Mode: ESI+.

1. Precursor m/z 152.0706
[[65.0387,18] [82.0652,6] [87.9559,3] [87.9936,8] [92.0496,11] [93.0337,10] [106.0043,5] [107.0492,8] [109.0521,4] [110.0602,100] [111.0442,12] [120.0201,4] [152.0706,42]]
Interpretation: [M+H]+ of C8H9NO2; best candidate, uncertain: Acetaminophen, CC(=O)Nc1ccc(O)cc1. Likely class: Phenols. (p = 0.57). tR 5.4 min. CE 35.
Peak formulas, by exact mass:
  m/z 65.0387 C5H5+ (loss of C3H5NO2)
  m/z 82.0652 C5H8N+ (loss of C3H2O2)
  m/z 92.0496 C6H6N+ (loss of C2H4O2)
  m/z 93.0337 C6H5O+ (loss of C2H5NO)
  m/z 107.0492 C7H7O+ (loss of CH3NO)
  m/z 110.0602 C6H8NO+ (loss of C2H2O)
  m/z 111.0442 C6H7O2+ (loss of C2H3N)
  m/z 152.0706 C8H10NO2+ (precursor)
Candidates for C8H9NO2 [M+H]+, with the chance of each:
  0.57 Acetaminophen, CC(=O)Nc1ccc(O)cc1
  0.43 other

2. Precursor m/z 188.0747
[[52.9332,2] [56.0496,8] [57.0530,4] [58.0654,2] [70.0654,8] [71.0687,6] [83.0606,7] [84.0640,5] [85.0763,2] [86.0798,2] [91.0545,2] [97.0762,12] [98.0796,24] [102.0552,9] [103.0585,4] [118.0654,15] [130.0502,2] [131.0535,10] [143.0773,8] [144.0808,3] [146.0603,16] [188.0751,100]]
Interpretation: Composition C7H11N2O4+; not identified further. The selected precursor is its M+1 isotope peak. tR 5.3 min. CE 35.

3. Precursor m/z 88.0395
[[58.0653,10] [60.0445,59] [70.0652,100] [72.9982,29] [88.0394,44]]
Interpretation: Tentative composition C3H6NO2+. May be an in-source fragment. tR 5.4 min. CE 35.

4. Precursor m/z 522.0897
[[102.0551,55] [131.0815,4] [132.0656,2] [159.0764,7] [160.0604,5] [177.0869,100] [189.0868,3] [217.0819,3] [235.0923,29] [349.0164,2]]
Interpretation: By mass alone: 159.0764 C6H11N2O3+, 102.0551 C4H8NO2+. Tentative formulas, best first: C14H26N3O14P2+, score 0.17. tR 5.4 min. CE 35.

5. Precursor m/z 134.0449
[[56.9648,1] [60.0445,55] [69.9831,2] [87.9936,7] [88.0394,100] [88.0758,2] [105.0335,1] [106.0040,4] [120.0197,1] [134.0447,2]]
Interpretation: [M+H]+ of C4H7NO4, probably Iminodiacetic acid, O=C(O)CNCC(=O)O. Likely class: Carboxylic acids and derivatives. (p = 0.79). tR 5.4 min. CE 35.
Peak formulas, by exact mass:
  m/z 60.0445 C2H6NO+ (loss of C2H2O3)
  m/z 88.0394 C3H6NO2+ (loss of CH2O2)
  m/z 134.0447 C4H8NO4+ (precursor)
Candidates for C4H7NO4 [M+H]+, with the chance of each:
  0.79 Iminodiacetic acid, O=C(O)CNCC(=O)O
  0.21 other

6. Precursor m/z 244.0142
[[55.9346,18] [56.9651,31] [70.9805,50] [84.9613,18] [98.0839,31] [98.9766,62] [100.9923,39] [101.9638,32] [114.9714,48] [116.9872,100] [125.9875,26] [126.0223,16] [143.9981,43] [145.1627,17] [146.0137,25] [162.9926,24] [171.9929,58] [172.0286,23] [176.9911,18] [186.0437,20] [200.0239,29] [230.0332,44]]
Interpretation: Probably not a sample metabolite as such: iron adduct ion, FeC7H12N2O4+. (p = 0.89). tR 5.4 min. CE 35.

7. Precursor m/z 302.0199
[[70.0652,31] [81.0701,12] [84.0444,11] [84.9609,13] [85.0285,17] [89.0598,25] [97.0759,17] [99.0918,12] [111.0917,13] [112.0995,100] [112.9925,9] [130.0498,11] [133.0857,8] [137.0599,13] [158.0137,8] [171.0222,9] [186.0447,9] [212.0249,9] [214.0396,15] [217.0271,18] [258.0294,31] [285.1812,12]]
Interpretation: Losses from the precursor: CO2 to 258.0294. By mass alone: 99.0918 C5H11N2+, 97.0759 C5H9N2+, 89.0598 C4H9O2+, 85.0285 C4H5O2+, 84.0444 C4H6NO+, 81.0701 C6H9+, 70.0652 C4H8N+. tR 5.3 min. CE 35.

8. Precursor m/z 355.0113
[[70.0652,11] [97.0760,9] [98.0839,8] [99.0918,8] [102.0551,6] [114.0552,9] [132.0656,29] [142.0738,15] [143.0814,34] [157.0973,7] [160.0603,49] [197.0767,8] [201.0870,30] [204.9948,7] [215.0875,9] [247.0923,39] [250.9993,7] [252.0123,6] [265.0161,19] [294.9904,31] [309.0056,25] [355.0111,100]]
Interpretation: Losses from the precursor: CH2O2 to 309.0056, C2H4O2 to 294.9904. By mass alone: 143.0814 C6H11N2O2+, 132.0656 C5H10NO3+, 114.0552 C5H8NO2+, 102.0551 C4H8NO2+, 99.0918 C5H11N2+, 97.0760 C5H9N2+, 70.0652 C4H8N+. tR 5.3 min. CE 35.

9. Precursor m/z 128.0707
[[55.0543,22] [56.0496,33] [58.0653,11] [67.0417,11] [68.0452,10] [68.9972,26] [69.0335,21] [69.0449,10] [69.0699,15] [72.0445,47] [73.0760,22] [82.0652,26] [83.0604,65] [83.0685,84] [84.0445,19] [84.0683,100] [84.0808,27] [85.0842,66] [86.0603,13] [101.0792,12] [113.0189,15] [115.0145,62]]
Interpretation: Tentative composition C6H10NO2+. Much of the strong signal is not assigned to this ion. tR 5.4 min. CE 35.

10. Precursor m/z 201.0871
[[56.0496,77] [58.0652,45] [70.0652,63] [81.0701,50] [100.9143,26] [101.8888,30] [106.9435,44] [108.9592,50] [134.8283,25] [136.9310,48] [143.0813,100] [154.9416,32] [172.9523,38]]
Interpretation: Tentative composition C8H13N2O4+. May be an in-source fragment. (p = 0.62). tR 5.3 min. CE 35.
Peak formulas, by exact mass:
  m/z 56.0496 C3H6N+
  m/z 58.0652 C3H8N+
  m/z 70.0652 C4H8N+
  m/z 81.0701 C6H9+
  m/z 143.0813 C6H11N2O2+ (loss of C2H2O2)

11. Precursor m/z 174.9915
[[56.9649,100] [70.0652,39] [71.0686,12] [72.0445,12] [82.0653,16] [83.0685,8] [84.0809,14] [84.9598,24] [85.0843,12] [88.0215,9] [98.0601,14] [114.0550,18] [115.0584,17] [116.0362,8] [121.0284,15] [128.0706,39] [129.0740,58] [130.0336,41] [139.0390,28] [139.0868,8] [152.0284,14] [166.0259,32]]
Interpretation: Not annotated. The spectrum may be mixed. tR 5.4 min. CE 35.

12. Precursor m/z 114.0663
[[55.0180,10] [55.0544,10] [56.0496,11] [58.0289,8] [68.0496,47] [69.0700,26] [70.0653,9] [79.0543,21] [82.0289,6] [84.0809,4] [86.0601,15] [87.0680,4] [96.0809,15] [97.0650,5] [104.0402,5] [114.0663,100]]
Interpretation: C4H8N3O+; most likely C4H7N3O as [M+H]+. No structure assigned. The spectrum may be mixed. tR 5.3 min. CE 35.

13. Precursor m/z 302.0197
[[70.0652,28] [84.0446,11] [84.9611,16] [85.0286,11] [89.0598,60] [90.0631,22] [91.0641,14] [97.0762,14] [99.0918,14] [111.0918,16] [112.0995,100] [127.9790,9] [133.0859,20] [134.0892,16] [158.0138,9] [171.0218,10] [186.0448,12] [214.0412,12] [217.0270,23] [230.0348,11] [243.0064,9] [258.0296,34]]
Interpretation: Losses from the precursor: CO2 to 258.0296. By mass alone: 99.0918 C5H11N2+, 97.0762 C5H9N2+, 89.0598 C4H9O2+, 85.0286 C4H5O2+, 84.0446 C4H6NO+, 70.0652 C4H8N+. tR 5.4 min. CE 35.

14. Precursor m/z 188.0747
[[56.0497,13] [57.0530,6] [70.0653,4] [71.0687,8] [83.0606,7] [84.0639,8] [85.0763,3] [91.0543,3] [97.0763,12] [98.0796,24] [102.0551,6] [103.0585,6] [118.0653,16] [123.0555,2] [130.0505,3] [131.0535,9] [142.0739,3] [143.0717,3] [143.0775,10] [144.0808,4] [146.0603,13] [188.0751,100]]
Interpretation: Composition C7H11N2O4+; not identified further. The selected precursor is its M+1 isotope peak. tR 5.4 min. CE 35.

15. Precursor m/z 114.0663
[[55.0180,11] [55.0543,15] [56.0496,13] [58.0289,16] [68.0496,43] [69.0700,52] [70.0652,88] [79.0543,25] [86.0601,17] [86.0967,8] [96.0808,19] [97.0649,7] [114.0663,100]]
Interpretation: C4H8N3O+; most likely C4H7N3O as [M+H]+. No structure assigned. The spectrum may be mixed. tR 5.4 min. CE 35.

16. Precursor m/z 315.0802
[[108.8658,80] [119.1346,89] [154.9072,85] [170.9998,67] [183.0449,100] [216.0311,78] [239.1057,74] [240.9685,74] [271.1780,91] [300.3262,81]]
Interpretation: Composition C10H16N2NaO8+; not identified further. A better scan would help confirm this. Much of the strong signal is not assigned to this ion. tR 5.3 min. CE 35.

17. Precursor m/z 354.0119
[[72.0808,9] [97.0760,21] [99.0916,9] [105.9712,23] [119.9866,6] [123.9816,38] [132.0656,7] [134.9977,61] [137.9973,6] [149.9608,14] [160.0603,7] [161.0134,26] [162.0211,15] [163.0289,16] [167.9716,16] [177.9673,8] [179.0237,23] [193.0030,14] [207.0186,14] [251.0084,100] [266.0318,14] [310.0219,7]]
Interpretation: By mass alone: 160.0603 C6H10NO4+, 132.0656 C5H10NO3+, 99.0916 C5H11N2+, 97.0760 C5H9N2+, 72.0808 C4H10N+. tR 5.4 min. CE 35.

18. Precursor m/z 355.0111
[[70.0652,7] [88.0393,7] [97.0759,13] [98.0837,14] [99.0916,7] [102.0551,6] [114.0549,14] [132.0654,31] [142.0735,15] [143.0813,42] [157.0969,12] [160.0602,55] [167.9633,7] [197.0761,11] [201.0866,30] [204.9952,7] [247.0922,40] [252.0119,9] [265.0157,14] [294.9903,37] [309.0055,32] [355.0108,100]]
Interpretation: Losses from the precursor: CH2O2 to 309.0055, C2H4O2 to 294.9903. By mass alone: 143.0813 C6H11N2O2+, 132.0654 C5H10NO3+, 114.0549 C5H8NO2+, 102.0551 C4H8NO2+, 99.0916 C5H11N2+, 97.0759 C5H9N2+, 88.0393 C3H6NO2+, 70.0652 C4H8N+. tR 5.3 min. CE 35.

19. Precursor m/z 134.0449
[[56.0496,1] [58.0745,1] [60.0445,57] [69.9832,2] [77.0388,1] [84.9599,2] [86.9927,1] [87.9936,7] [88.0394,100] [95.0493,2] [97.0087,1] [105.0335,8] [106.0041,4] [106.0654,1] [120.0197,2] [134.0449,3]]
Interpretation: [M+H]+ of C4H7NO4, probably Iminodiacetic acid, O=C(O)CNCC(=O)O. Likely class: Carboxylic acids and derivatives. (p = 0.79). tR 5.3 min. CE 35.
Peak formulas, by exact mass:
  m/z 60.0445 C2H6NO+ (loss of C2H2O3)
  m/z 88.0394 C3H6NO2+ (loss of CH2O2)
  m/z 134.0449 C4H8NO4+ (precursor)
Candidates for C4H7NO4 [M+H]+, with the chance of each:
  0.79 Iminodiacetic acid, O=C(O)CNCC(=O)O
  0.21 other

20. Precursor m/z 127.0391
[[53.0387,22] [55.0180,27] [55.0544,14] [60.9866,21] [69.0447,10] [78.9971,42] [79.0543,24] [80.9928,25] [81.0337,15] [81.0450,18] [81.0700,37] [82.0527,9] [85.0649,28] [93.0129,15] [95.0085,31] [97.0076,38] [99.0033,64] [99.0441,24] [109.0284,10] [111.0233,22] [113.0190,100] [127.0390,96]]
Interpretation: Tentative composition C6H7O3+. Much of the strong signal is not assigned to this ion. The spectrum may be mixed. tR 5.3 min. CE 35.

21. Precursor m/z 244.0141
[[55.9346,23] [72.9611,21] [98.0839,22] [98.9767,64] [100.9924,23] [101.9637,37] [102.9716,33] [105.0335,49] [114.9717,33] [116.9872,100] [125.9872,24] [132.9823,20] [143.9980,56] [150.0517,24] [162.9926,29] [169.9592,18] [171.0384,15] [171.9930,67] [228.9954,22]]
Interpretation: Probably not a sample metabolite as such: iron adduct ion, FeC7H12N2O4+. (p = 0.89). tR 5.3 min. CE 35.

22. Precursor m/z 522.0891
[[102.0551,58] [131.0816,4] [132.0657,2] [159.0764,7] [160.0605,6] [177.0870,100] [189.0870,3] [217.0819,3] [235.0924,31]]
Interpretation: By mass alone: 160.0605 C6H10NO4+, 159.0764 C6H11N2O3+, 102.0551 C4H8NO2+. Tentative formulas, best first: C14H26N3O14P2+, score 0.35. tR 5.4 min. CE 35.

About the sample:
Acquired on: Thermo Orbitrap ID-X tribrid
Run type: pooled QC
Sample: chromatography: Reversed phase; Thermo Accucore C18 (100 2.1mm, 2.6um); material: Blood (plasma)
Dataset: Metabolomics of COVID patients
Accession: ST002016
